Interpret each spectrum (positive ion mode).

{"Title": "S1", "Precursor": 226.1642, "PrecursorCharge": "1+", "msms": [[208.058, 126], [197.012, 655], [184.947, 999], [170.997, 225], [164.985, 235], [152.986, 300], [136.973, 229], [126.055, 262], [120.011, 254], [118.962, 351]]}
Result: Unassigned. Retention 1.2 min.

{"Title": "S2", "Precursor": 190.0704, "PrecursorCharge": "1+", "msms": [[165.987, 48], [162.989, 75], [149.012, 149], [148.060, 189, "C5H10NO4+ (loss of C2H2O)"], [144.102, 51], [144.066, 44, "C6H10NO3+ (loss of CH2O2)"], [131.002, 91], [130.050, 999, "C5H8NO3+ (*CC(NC(C)=O)C(=O)O)"], [102.055, 146, "C4H8NO2+ (loss of C3H4O3)"], [84.044, 193, "C4H6NO+"]]}
Result: [M+H]+ of C7H11NO5, probably N-acetyl-dl-glutamic acid, CC(=O)NC(CCC(=O)O)C(=O)O. Likely class: Carboxylic acids and derivatives. Confidence 0.89. Retention 1.2 min.
Structure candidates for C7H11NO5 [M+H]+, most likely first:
  N-acetyl-dl-glutamic acid, CC(=O)NC(CCC(=O)O)C(=O)O (89%)
  something else (11%)

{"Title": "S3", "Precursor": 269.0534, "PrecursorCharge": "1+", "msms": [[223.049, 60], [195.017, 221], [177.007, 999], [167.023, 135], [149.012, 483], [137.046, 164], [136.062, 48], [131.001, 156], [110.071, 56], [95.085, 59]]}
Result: Reads as metal adduct ion. This scan alone may not settle the call. Confidence 0.75. Retention 1.2 min.

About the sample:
Species: Pan troglodytes
Mass spectrometer: Q Exactive
Extract: 50% methanol
Method: LC-MS/MS, Q Exactive, DDA
Material: feces
Study: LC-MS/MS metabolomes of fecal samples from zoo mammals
